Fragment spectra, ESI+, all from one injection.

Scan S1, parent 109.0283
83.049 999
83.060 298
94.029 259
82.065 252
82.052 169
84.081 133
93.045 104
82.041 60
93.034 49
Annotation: Formula: undetermined. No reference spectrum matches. It comes off at 187 s.

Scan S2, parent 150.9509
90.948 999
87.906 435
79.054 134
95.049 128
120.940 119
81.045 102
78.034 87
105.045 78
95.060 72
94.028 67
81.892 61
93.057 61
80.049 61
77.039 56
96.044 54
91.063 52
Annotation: Probably not a sample metabolite as such: iron adduct ion, FeC2H7O2S+. Confidence 0.88. It comes off at 188 s.

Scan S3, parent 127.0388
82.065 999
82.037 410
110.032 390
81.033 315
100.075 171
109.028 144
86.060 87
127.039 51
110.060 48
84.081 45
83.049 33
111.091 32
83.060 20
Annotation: Precursor loses H2O to 109.028, CH2O2 to 81.033. Assigned ions: 109.028 C6H5O2+, 81.033 C5H5O+. Composition C6H7O3+; not identified further. Much of the strong signal is not assigned to this ion. It comes off at 189 s.

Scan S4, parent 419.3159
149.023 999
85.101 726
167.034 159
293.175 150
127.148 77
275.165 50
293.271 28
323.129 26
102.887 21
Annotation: Fragments: 293.175 C17H25O4+, 167.034 C8H7O4+, 149.023 C8H5O3+, 85.101 C6H13+. Likely Diisononyl phthalate, CC(C)CCCCCCOC(=O)c1ccccc1C(=O)OCCCCCCC(C)C or a close isomer (C26H42O4, [M+H]+). Class: Benzene and substituted derivatives. Confidence 0.84. It comes off at 189 s.
Structure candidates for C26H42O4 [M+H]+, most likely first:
  Diisononyl phthalate, CC(C)CCCCCCOC(=O)c1ccccc1C(=O)OCCCCCCC(C)C: 0.37
  Bis(3,5,5-trimethylhexyl) phthalate, CC(CCOC(=O)c1ccccc1C(=O)OCCC(C)CC(C)(C)C)CC(C)(C)C: 0.08
  not listed: 0.55

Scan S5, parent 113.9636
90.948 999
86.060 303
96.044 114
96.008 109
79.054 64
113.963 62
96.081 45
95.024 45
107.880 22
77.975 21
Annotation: Formula: undetermined. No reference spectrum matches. It comes off at 190 s.

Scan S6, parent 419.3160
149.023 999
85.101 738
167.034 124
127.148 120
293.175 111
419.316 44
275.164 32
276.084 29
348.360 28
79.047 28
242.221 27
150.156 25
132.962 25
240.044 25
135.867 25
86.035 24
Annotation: Assigned ions: 293.175 C17H25O4+, 167.034 C8H7O4+, 149.023 C8H5O3+, 127.148 C9H19+, 85.101 C6H13+. Likely Diisononyl phthalate, CC(C)CCCCCCOC(=O)c1ccccc1C(=O)OCCCCCCC(C)C or a close isomer (C26H42O4, [M+H]+). Class: Benzene and substituted derivatives. Confidence 0.84. It comes off at 193 s.
Structure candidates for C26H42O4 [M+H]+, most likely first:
  Diisononyl phthalate, CC(C)CCCCCCOC(=O)c1ccccc1C(=O)OCCCCCCC(C)C: 0.36
  Bis(3,5,5-trimethylhexyl) phthalate, CC(CCOC(=O)c1ccccc1C(=O)OCCC(C)CC(C)(C)C)CC(C)(C)C: 0.08
  not listed: 0.56

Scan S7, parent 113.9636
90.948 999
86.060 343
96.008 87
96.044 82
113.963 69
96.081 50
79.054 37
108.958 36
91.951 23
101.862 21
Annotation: Formula: undetermined. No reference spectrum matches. It comes off at 195 s.

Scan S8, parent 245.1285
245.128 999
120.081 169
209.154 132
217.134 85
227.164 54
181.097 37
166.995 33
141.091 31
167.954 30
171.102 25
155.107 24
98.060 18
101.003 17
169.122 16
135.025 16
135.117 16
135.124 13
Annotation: Precursor loses CO to 217.134. Fragments: 217.134 C13H17N2O+, 120.081 C8H10N+. Likely formula C14H16N2O2 ([M+H]+, ion C14H17N2O2+). Confidence 0.84. It comes off at 195 s.
Structure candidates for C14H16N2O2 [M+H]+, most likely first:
  cyclo(L-Phe-D-Pro), O=C1NC(Cc2ccccc2)C(=O)N2CCCC12: 0.11
  not listed: 0.89

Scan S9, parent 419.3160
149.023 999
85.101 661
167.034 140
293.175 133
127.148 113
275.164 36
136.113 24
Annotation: Fragments: 293.175 C17H25O4+, 167.034 C8H7O4+, 149.023 C8H5O3+, 127.148 C9H19+, 85.101 C6H13+. Likely Diisononyl phthalate, CC(C)CCCCCCOC(=O)c1ccccc1C(=O)OCCCCCCC(C)C or a close isomer (C26H42O4, [M+H]+). Class: Benzene and substituted derivatives. Confidence 0.85. It comes off at 198 s.
Structure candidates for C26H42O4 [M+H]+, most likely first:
  Diisononyl phthalate, CC(C)CCCCCCOC(=O)c1ccccc1C(=O)OCCCCCCC(C)C: 0.37
  Bis(3,5,5-trimethylhexyl) phthalate, CC(CCOC(=O)c1ccccc1C(=O)OCCC(C)CC(C)(C)C)CC(C)(C)C: 0.08
  not listed: 0.55

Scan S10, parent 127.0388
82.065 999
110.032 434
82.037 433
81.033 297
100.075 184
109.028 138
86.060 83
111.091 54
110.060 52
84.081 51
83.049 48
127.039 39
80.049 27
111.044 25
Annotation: Precursor loses H2O to 109.028, CH2O2 to 81.033. Assigned ions: 109.028 C6H5O2+, 83.049 C5H7O+, 81.033 C5H5O+. Composition C6H7O3+; not identified further. Much of the strong signal is not assigned to this ion. It comes off at 200 s.

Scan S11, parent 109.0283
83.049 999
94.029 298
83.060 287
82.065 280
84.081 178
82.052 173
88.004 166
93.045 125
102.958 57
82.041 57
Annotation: Formula: undetermined. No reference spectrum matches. It comes off at 201 s.

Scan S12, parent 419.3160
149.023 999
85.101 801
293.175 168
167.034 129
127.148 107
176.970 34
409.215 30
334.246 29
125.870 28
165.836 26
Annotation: Peaks explained: 149.023 C8H5O3+, 85.101 C6H13+. Likely formula C26H42O4 ([M+H]+, ion C26H43O4+). Class: Benzene and substituted derivatives. Confidence 0.98. It comes off at 202 s.
Structure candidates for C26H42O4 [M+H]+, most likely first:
  Diisononyl phthalate, CC(C)CCCCCCOC(=O)c1ccccc1C(=O)OCCCCCCC(C)C: 0.30
  Bis(3,5,5-trimethylhexyl) phthalate, CC(CCOC(=O)c1ccccc1C(=O)OCCC(C)CC(C)(C)C)CC(C)(C)C: 0.06
  Dinonyl phthalate, CCCCCCCCCOC(=O)c1ccccc1C(=O)OCCCCCCCCC: 0.05
  not listed: 0.59

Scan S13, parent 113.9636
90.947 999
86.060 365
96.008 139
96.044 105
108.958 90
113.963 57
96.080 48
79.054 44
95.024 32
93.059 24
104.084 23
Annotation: Formula: undetermined. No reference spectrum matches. It comes off at 203 s.

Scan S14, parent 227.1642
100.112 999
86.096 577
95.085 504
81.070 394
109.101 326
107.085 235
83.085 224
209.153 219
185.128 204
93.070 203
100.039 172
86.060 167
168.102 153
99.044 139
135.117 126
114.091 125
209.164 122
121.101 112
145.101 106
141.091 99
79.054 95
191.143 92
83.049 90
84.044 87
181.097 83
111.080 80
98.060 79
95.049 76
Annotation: Precursor loses H2O to 209.153. Small ions: 109.101 C8H13+, 95.085 C7H11+, 81.070 C6H9+. Formula: undetermined. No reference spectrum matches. It comes off at 203 s.

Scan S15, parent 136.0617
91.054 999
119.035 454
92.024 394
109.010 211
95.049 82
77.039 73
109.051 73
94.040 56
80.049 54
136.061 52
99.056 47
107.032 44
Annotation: Precursor loses NH3 to 119.035. Assigned ions: 119.035 C5H3N4+, 109.051 C4H5N4+, 94.040 C4H4N3+, 92.024 C4H2N3+. Composition C5H6N5+; not identified further. Much of the strong signal is not assigned to this ion. It comes off at 205 s.

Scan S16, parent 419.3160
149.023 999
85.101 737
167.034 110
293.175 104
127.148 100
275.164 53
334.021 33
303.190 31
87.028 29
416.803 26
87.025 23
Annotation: Main product ions: 167.034 C8H7O4+, 149.023 C8H5O3+, 85.101 C6H13+. Likely Diisononyl phthalate, CC(C)CCCCCCOC(=O)c1ccccc1C(=O)OCCCCCCC(C)C or a close isomer (C26H42O4, [M+H]+). Class: Benzene and substituted derivatives. Confidence 0.84. It comes off at 206 s.
Structure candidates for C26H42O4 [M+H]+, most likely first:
  Diisononyl phthalate, CC(C)CCCCCCOC(=O)c1ccccc1C(=O)OCCCCCCC(C)C: 0.37
  Bis(3,5,5-trimethylhexyl) phthalate, CC(CCOC(=O)c1ccccc1C(=O)OCCC(C)CC(C)(C)C)CC(C)(C)C: 0.08
  not listed: 0.55

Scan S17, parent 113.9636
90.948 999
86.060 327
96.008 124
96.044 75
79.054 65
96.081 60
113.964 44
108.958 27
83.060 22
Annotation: Formula: undetermined. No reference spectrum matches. It comes off at 207 s.

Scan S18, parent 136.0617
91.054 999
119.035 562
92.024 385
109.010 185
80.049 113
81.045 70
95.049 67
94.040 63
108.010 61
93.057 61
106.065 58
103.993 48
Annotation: Precursor loses NH3 to 119.035. Main product ions: 119.035 C5H3N4+, 94.040 C4H4N3+, 92.024 C4H2N3+, 81.045 C4H5N2+. Composition C5H6N5+; not identified further. It comes off at 210 s.

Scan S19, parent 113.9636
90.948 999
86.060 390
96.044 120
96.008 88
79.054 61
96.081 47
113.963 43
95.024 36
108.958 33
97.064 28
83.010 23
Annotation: Formula: undetermined. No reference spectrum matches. It comes off at 212 s.

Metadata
Instrument: Orbitrap Fusion
Preparation in this study: Standard dissolved in DMSO, then diluted with water to 1:4 DMSO:water. Analysed on an Orbitrap Fusion with MS and MS/MS.
Run type: standard
Material: globomycin standard
Method: positive mode, Orbitrap Fusion
Title: Globomycin standard mass spectrums positive and negative mode MS and MS/MS
Repository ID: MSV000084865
